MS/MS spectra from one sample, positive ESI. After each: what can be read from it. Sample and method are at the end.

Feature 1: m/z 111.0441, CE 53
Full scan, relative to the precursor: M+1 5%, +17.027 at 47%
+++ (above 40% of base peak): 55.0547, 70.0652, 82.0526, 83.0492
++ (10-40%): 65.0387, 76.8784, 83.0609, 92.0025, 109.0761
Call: Losses from the precursor: CO to 83.0492, CH2O2 to 65.0387. No formula scored well. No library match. Elutes at 11.0 min.

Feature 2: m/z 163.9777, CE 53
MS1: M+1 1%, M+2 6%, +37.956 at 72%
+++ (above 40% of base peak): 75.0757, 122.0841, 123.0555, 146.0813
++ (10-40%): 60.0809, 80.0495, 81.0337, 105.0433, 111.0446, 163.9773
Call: The ion is C2H7KNO3S+. This ion alone may not settle the call. Some main peaks are unassigned, so the spectrum may be mixed. Elutes at 10.9 min.

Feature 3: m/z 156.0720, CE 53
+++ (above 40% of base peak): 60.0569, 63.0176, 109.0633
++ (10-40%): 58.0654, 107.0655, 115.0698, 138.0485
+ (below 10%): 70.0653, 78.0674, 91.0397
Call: No formula scored well. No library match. Elutes at 11.0 min.

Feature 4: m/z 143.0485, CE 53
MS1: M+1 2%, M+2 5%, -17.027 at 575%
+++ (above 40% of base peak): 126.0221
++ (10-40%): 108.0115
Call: [M+NH4]+ of C2H7NO3S, probably Taurine, NCCS(=O)(=O)O. Elutes at 10.9 min.
Ranked candidates for C2H7NO3S [M+NH4]+: Taurine, NCCS(=O)(=O)O 0.78; not listed 0.22
Peak assignments: m/z 108.0115 C2H6NO2S+ (loss of H2O + NH3); m/z 126.0221 C2H8NO3S+ (loss of NH3)

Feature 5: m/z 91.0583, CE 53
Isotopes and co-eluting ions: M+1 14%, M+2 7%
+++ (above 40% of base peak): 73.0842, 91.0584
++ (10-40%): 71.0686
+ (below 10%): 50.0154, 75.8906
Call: The ion is C3H8NO2+. The selected precursor is its M+1 isotope peak. Elutes at 11.1 min.

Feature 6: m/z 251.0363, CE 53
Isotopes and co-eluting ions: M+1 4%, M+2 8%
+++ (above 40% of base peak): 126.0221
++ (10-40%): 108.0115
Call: The ion is C4H15N2O6S2+. Elutes at 11.0 min.
Peak assignments: m/z 108.0115 C2H6NO2S+; m/z 126.0221 C2H8NO3S+

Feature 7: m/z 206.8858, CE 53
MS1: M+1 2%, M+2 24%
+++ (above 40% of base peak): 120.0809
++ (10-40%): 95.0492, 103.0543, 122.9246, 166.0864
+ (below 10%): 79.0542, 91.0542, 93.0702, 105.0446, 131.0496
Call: No formula scored well. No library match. Elutes at 10.9 min.

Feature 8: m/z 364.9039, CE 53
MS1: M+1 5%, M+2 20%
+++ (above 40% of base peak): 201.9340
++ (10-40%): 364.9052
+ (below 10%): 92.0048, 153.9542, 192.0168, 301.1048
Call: Reads as inorganic or metal-containing ion. Elutes at 11.0 min.

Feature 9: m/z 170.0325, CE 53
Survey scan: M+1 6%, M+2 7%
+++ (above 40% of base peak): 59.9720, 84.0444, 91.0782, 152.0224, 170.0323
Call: Tentatively Creatine, CN(CC(=O)O)C(=N)N (C4H9N3O2, [M+K]+). Class: Carboxylic acids and derivatives. This ion alone may not settle the call. Elutes at 11.2 min.
Peak assignments: m/z 84.0444 C4H6NO+ (loss of H3KN2O); m/z 152.0224 C4H7KN3O+ (loss of H2O); m/z 170.0323 C4H9KN3O2+ (precursor)

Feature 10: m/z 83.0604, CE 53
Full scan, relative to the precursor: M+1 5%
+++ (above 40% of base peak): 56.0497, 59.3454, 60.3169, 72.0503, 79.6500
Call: The ion is C4H7N2+. A better scan would help confirm this. Some main peaks are unassigned, so the spectrum may be mixed. Elutes at 11.1 min.

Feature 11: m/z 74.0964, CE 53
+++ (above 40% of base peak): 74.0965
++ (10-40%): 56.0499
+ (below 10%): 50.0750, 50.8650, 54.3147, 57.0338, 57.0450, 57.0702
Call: Best ion formula, uncertain: C4H12N+. The spectrum may be mixed. Elutes at 11.3 min.

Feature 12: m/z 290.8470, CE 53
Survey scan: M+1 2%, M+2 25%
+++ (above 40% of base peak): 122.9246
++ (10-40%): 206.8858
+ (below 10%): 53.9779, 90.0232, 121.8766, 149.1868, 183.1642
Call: Reads as inorganic or metal-containing ion. Elutes at 10.9 min.

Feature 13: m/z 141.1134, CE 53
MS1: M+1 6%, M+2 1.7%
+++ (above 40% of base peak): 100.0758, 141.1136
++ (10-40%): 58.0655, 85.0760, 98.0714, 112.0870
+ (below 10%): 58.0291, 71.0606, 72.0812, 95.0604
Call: The ion is C6H13N4+. Class: Diazinanes. Elutes at 11.2 min.
Peak assignments: m/z 58.0655 C3H8N+ (loss of C3H5N3); m/z 71.0606 C3H7N2+ (loss of C3H6N2); m/z 85.0760 C4H9N2+ (loss of C2H4N2); m/z 95.0604 C5H7N2+ (loss of CH6N2); m/z 98.0714 C4H8N3+ (loss of C2H5N); m/z 112.0870 C5H10N3+ (loss of CH3N); m/z 141.1136 C6H13N4+ (precursor)

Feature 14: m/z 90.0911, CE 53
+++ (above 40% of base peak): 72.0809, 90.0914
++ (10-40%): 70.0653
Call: [M+H]+ of C4H11NO, probably Dimethylethanolamine, CN(C)CCO. Class: Organonitrogen compounds. The spectrum may be mixed. Elutes at 11.2 min.
Ranked candidates for C4H11NO [M+H]+: Dimethylethanolamine, CN(C)CCO 0.77; not listed 0.23
Peak assignments: m/z 72.0809 C4H10N+ (loss of H2O); m/z 90.0914 C4H12NO+ (precursor)

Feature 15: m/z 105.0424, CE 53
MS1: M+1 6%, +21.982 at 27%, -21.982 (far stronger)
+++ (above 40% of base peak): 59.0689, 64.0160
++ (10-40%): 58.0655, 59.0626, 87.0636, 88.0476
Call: The ion is C4H6N2Na+. This ion alone may not settle the call. Elutes at 11.1 min.

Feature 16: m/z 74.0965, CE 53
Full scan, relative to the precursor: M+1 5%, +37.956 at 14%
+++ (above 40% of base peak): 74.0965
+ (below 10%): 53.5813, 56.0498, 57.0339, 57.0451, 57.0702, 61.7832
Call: Best ion formula, uncertain: C4H12N+. Elutes at 10.9 min.

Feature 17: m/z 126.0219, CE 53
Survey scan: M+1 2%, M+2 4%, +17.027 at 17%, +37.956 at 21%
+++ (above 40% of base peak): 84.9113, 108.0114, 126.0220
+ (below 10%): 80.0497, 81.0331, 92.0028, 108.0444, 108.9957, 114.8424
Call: The ion is C2H8NO3S+. May be an in-source fragment. Elutes at 10.9 min.

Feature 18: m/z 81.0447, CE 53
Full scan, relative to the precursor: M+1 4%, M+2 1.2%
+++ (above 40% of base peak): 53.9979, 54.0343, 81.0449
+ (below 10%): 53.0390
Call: Ion C4H5N2+, likely [M+H]+ of C4H4N2; structure open. Elutes at 11.0 min.
Ranked candidates: Pyrimidine, c1cncnc1 as [M+H]+ 0.34; 1H-imidazol-5-ylmethanol, OCc1cnc[nH]1 as [M+H-H2O]+ 0.07; Pyrazine, c1cnccn1 as [M+H]+ 0.03; not listed 0.56
Peak assignments: m/z 54.0343 C3H4N+ (loss of HCN); m/z 81.0449 C4H5N2+ (precursor)

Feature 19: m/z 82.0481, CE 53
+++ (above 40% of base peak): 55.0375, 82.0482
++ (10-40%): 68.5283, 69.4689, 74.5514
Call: The ion is C4H5N2+. The selected precursor is its M+1 isotope peak. The spectrum may be mixed. Elutes at 11.1 min.

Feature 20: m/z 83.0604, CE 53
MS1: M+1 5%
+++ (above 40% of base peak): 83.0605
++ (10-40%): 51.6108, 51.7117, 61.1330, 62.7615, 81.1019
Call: The ion is C4H7N2+. A better scan would help confirm this. Some main peaks are unassigned, so the spectrum may be mixed. Elutes at 11.1 min.

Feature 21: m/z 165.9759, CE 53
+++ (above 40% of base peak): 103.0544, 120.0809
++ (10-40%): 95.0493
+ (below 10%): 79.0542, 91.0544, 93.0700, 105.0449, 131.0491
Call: No formula scored well. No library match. The spectrum may be mixed. Elutes at 11.0 min.

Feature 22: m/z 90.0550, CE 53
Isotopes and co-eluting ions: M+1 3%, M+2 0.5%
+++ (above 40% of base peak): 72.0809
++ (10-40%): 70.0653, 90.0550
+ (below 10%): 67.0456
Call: Best ion formula, uncertain: C3H8NO2+. May be an in-source fragment. Some main peaks are unassigned, so the spectrum may be mixed. Elutes at 11.2 min.

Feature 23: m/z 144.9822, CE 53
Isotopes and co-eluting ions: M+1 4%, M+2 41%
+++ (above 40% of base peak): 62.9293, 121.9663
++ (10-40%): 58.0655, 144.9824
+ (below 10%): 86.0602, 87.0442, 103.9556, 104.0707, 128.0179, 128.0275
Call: Reads as inorganic or metal-containing ion. Elutes at 11.1 min.

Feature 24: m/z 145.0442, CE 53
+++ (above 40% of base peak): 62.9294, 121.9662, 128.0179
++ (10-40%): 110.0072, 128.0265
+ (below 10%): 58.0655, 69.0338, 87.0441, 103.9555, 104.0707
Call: Losses from the precursor: NH3 to 128.0179. No formula scored well. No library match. The spectrum may be mixed. Elutes at 11.0 min.

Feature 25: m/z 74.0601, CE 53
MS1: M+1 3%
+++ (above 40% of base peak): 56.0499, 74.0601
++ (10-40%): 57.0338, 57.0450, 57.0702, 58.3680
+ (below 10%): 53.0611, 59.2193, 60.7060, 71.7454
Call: The ion is C3H8NO+. A better scan would help confirm this. Elutes at 11.0 min.

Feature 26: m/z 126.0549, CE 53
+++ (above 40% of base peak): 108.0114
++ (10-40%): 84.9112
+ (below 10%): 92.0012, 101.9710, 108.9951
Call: The ion is C6H8NO2+. A better scan would help confirm this. The spectrum may be mixed. Elutes at 11.0 min.

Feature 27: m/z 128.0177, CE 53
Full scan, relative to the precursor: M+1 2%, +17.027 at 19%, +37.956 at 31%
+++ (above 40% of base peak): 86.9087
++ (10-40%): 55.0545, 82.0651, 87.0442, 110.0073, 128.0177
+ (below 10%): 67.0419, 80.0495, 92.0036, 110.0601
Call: Losses from the precursor: H2O to 110.0073. No formula scored well. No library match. Elutes at 10.9 min.

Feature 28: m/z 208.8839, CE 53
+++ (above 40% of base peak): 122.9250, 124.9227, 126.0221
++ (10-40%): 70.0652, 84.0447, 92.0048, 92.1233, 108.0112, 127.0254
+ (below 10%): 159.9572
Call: No formula scored well. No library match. Elutes at 10.9 min.

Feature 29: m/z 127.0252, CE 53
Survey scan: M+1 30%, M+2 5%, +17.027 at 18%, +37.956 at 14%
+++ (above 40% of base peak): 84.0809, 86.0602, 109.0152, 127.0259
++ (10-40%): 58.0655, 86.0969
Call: Best ion formula, uncertain: C2H8NO3S+. The selected precursor is its M+1 isotope peak. Elutes at 11.0 min.

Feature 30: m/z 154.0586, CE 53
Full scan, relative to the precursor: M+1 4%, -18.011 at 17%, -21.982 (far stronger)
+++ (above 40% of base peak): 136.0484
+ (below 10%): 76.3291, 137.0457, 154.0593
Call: Ion C4H9N3NaO2+, likely [M+Na]+ of C4H9N3O2; structure open. Elutes at 11.2 min.
Ranked candidates for C4H9N3O2 [M+Na]+: Creatine, CN(CC(=O)O)C(=N)N 0.28; 2-carbamimidamidopropanoic acid, CC(NC(=N)N)C(=O)O 0.05; not listed 0.67
Peak assignments: m/z 136.0484 C4H7N3NaO+ (loss of H2O); m/z 154.0593 C4H9N3NaO2+ (precursor)

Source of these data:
Acquired on: Thermo Q Exactive Orbitrap
Run type: pooled QC
Sample: treatment group: Quality Control; material: Duodenum; sample source: Quality Control
Dataset: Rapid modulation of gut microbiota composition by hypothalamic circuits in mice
